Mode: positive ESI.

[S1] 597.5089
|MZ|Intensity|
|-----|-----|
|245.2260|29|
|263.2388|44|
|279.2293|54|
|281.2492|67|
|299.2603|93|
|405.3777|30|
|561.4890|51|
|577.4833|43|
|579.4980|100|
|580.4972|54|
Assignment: Best ion formula, uncertain: C36H69O6+. tR 698 s.

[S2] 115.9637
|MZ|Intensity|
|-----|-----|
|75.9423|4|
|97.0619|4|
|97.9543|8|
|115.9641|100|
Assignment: Likely inorganic or metal-containing ion. A better scan would help confirm this. Estimated probability 0.78. tR 698 s.

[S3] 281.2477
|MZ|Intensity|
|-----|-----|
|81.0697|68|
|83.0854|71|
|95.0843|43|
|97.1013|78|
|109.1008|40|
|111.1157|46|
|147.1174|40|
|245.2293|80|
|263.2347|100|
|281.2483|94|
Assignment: Likely formula C18H32O2 ([M+H]+, ion C18H33O2+). tR 699 s.

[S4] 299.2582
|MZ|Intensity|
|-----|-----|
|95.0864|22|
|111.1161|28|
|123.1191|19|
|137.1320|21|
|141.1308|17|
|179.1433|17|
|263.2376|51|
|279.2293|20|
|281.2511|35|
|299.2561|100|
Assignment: The ion is C18H35O3+. tR 699 s.

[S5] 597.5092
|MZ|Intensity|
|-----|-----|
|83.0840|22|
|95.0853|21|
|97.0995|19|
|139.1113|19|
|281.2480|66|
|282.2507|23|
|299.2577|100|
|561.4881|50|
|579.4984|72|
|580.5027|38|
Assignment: Best ion formula, uncertain: C36H69O6+. Estimated probability 0.81. tR 699 s.
Peak assignments: 579.4984: C36H67O5+ loss of H2O | 561.4881: C36H65O4+ loss of 2 H2O | 299.2577: C18H35O3+ | 281.2480: C18H33O2+ | 139.1113: C9H15O+ | 95.0853: C7H11+

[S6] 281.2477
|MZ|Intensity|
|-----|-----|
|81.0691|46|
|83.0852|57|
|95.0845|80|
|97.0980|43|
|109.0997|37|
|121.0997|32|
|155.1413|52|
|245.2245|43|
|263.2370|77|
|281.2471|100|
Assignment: The ion is C18H33O2+. A better scan would help confirm this. tR 700 s.

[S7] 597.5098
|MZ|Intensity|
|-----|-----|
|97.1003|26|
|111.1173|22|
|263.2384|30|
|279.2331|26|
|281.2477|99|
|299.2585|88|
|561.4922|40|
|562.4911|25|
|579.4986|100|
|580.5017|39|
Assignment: Best ion formula, uncertain: C36H69O6+. Estimated probability 0.81. tR 700 s.
Peak assignments: 579.4986: C36H67O5+ loss of H2O | 299.2585: C18H35O3+ | 281.2477: C18H33O2+ | 111.1173: C8H15+ | 97.1003: C7H13+

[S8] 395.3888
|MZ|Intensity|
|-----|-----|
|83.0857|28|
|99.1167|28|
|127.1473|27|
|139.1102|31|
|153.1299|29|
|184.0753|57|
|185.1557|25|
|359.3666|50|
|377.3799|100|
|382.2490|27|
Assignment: Losses from the precursor: 2 H2O to 359.3666. Small ions: 99.1167 C7H15+, 83.0857 C6H11+. tR 701 s.

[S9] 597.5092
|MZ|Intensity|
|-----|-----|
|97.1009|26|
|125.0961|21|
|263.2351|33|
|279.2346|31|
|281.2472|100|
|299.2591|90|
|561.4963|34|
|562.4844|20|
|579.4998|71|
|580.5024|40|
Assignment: Best ion formula, uncertain: C36H69O6+. Estimated probability 0.80. tR 701 s.
Peak assignments: 579.4998: C36H67O5+ loss of H2O | 299.2591: C18H35O3+ | 281.2472: C18H33O2+ | 125.0961: C8H13O+ | 97.1009: C7H13+

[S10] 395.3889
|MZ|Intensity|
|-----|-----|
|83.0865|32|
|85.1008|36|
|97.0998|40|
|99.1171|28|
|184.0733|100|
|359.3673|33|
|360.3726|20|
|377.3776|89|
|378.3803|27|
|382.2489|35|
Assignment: Losses from the precursor: H2O to 377.3776, 2 H2O to 359.3673. Small ions: 99.1171 C7H15+, 85.1008 C6H13+. tR 702 s.

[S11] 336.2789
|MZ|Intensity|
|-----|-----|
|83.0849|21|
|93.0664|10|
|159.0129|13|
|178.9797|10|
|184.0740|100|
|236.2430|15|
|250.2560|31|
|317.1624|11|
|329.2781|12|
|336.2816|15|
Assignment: Small ions: 83.0849 C6H11+. tR 702 s.

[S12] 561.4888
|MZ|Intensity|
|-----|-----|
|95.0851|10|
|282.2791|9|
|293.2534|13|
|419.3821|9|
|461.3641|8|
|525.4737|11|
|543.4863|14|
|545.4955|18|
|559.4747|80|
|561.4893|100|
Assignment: Best ion formula, uncertain: C36H65O4+. tR 703 s.

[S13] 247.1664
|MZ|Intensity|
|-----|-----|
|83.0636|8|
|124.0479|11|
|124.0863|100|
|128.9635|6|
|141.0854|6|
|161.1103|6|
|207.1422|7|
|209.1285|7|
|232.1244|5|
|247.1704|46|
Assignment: The ion is C12H19N6+. A better scan would help confirm this. Estimated probability 0.97. tR 703 s.
Peak assignments: 124.0863: C6H10N3+

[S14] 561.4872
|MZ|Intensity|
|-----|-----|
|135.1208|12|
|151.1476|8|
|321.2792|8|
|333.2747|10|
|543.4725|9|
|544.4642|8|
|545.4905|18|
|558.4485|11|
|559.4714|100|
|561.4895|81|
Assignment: Best ion formula, uncertain: C36H65O4+. tR 704 s.

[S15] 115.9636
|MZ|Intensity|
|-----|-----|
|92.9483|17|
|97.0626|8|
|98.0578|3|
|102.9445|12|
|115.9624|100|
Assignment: Likely inorganic or metal-containing ion. Estimated probability 0.65. tR 704 s.

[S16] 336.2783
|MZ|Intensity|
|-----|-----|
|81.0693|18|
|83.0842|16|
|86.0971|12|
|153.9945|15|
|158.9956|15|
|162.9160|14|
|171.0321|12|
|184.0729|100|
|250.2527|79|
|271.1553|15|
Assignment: Small ions: 86.0971 C5H12N+, 81.0693 C6H9+. tR 705 s.

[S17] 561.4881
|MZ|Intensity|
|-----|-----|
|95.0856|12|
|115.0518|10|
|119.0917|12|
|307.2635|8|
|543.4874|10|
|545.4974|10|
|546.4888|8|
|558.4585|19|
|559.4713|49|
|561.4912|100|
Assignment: Small ions: 95.0856 C7H11+. tR 705 s.

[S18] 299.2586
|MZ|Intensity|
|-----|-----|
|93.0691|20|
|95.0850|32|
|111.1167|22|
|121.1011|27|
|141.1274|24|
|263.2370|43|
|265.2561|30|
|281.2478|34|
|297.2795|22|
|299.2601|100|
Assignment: Losses from the precursor: H2O to 281.2478, 2 H2O to 263.2370. Small ions: 141.1274 C9H17O+, 111.1167 C8H15+, 95.0850 C7H11+. tR 705 s.

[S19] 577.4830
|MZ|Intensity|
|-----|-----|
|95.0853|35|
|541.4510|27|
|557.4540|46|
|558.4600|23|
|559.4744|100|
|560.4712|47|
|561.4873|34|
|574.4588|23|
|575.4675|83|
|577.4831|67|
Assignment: The ion is C36H65O5+. tR 705 s.

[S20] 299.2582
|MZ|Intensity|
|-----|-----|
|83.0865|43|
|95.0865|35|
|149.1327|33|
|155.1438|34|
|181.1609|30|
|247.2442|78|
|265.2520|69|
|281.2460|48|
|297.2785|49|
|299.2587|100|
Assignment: The ion is C18H35O3+. A better scan would help confirm this. tR 706 s.

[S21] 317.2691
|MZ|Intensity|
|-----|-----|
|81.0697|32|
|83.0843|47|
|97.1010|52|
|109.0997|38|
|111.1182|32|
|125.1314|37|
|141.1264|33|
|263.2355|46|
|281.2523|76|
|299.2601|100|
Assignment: The ion is C18H37O4+. A better scan would help confirm this. tR 707 s.

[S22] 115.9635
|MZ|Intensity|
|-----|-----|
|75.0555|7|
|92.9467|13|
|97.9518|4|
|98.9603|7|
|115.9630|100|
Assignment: Likely inorganic or metal-containing ion. Estimated probability 0.65. tR 707 s.

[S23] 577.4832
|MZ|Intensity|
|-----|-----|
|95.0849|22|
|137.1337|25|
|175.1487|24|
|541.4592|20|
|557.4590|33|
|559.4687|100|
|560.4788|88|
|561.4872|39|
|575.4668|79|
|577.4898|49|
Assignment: Best ion formula, uncertain: C36H65O5+. tR 708 s.

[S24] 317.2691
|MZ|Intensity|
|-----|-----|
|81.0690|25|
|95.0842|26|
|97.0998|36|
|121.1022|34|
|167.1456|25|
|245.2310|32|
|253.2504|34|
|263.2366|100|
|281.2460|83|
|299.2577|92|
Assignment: The ion is C18H37O4+. tR 708 s.

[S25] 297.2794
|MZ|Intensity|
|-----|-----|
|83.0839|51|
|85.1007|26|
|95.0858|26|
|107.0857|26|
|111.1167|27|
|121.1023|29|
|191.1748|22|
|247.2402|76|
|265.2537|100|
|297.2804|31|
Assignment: The ion is C19H37O2+. tR 709 s.

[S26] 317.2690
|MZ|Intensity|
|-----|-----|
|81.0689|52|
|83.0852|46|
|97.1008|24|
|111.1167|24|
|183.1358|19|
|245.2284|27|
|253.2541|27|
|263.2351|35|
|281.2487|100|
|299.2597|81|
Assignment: Likely formula C18H36O4 ([M+H]+, ion C18H37O4+). tR 709 s.

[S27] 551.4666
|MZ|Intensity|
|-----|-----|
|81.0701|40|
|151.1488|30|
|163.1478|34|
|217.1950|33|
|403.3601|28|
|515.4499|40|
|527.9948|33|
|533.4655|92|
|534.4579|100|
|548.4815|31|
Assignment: Best ion formula, uncertain: C34H63O5+. A better scan would help confirm this. Much of the strong signal is not assigned to this ion. tR 709 s.

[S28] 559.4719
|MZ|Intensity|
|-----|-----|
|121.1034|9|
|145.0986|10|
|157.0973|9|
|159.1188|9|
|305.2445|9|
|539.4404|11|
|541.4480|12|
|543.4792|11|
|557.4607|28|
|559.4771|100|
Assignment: Small ions: 157.0973 C7H13N2O2+. tR 710 s.

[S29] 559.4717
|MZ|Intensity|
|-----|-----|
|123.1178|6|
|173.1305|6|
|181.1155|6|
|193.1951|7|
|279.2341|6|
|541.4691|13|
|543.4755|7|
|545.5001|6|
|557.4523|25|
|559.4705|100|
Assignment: Best ion formula, uncertain: C36H63O4+. tR 711 s.

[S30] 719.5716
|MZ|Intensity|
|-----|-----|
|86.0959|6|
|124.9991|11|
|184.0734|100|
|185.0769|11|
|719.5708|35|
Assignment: Likely formula C39H79N2O7P ([M+H]+, ion C39H80N2O7P+). Estimated probability 0.89. tR 711 s.
Peak assignments: 719.5708: C39H80N2O7P+ precursor | 184.0734: C5H15NO4P+ | 124.9991: C2H6O4P+ | 86.0959: C5H12N+

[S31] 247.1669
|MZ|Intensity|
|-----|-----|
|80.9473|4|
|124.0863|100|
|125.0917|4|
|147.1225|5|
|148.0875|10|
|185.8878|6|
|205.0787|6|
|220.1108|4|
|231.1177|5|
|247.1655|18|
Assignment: The ion is C12H19N6+. A better scan would help confirm this. Estimated probability 0.97. tR 711 s.
Peak assignments: 247.1655: C12H19N6+ precursor | 148.0875: C8H10N3+ loss of C4H9N3 | 124.0863: C6H10N3+

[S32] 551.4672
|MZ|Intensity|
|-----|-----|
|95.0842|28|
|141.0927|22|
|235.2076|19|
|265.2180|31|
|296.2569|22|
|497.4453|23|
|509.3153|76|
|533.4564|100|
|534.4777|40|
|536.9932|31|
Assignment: Best ion formula, uncertain: C34H63O5+. Much of the strong signal is not assigned to this ion. tR 712 s.

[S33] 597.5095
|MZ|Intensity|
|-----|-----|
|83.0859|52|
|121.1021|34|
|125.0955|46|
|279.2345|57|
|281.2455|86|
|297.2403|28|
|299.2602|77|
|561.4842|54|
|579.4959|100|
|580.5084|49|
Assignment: Best ion formula, uncertain: C36H69O6+. A better scan would help confirm this. tR 713 s.

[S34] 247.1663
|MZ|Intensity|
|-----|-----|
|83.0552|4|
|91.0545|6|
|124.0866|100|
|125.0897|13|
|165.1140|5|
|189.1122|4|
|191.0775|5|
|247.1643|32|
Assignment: The ion is C12H19N6+. A better scan would help confirm this. Estimated probability 0.97. tR 713 s.
Peak assignments: 247.1643: C12H19N6+ precursor | 165.1140: C8H13N4+ loss of C4H6N2 | 124.0866: C6H10N3+ | 91.0545: C7H7+

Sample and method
Organism or sample type: Homo sapiens
Mass spectrometer: maXis 4G
Preparation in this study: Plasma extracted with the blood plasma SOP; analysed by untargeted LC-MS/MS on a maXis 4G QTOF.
Clinical group: liver cirrhosis
Material: blood plasma
Project: Nobel twin study blood plasma
